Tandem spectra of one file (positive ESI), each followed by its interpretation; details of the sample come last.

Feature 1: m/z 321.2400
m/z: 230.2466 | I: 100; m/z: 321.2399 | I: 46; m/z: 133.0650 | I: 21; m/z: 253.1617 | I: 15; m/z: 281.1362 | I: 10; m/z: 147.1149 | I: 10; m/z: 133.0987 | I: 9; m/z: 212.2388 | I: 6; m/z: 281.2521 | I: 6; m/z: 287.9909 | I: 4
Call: Tentative composition C18H34NaO3+. Another ion of the same compound would help confirm this. Some main peaks are unassigned, so the spectrum may be mixed. tR 58 s.

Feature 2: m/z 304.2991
m/z: 304.2984 | I: 100 "C21H38N+ (precursor)"; m/z: 212.2366 | I: 18 "C14H30N+ (loss of C7H8)"; m/z: 91.0549 | I: 11 "C7H7+"; m/z: 58.0677 | I: 8; m/z: 299.2561 | I: 6; m/z: 136.1133 | I: 3; m/z: 57.0712 | I: 1; m/z: 263.2339 | I: 1; m/z: 65.0395 | I: 1 "C5H5+"; m/z: 254.1775 | I: 1
Call: Tentative composition C21H38N+. The call may need more than this one scan. tR 61 s.
Candidates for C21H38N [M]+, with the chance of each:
  Benzododecinium, CCCCCCCCCCCC[N+](C)(C)Cc1ccccc1, p=54%
  not listed, p=46%

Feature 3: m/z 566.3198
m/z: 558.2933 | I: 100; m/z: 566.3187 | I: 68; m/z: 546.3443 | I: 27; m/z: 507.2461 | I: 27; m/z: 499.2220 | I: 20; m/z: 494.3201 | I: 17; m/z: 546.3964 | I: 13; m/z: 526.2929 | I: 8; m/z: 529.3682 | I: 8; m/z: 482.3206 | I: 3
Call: Composition C28H50NNaO7P+; not identified further. Some main peaks are unassigned, so the spectrum may be mixed. tR 80 s.

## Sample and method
Species: Homo sapiens
Material: plasma
Dataset: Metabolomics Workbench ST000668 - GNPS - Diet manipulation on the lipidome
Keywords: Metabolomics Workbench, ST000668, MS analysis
